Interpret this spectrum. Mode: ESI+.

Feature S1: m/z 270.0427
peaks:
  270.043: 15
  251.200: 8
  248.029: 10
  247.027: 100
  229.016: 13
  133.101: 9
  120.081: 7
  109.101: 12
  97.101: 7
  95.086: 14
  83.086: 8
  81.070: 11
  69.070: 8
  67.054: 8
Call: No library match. Formula: undetermined. Low-mass fragments fit 120.081 C8H10N+, 95.086 C7H11+, 81.070 C6H9+, 69.070 C5H9+, 67.054 C5H7+. tR 198 s.

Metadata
Sample origin: Baboon
Mass spectrometer: Q Exactive
Study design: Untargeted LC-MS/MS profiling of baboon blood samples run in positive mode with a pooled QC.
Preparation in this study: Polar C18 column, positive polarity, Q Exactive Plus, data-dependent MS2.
This injection: material: blood; method: Polar C18, positive polarity, Q Exactive Plus, ddMS2
Title: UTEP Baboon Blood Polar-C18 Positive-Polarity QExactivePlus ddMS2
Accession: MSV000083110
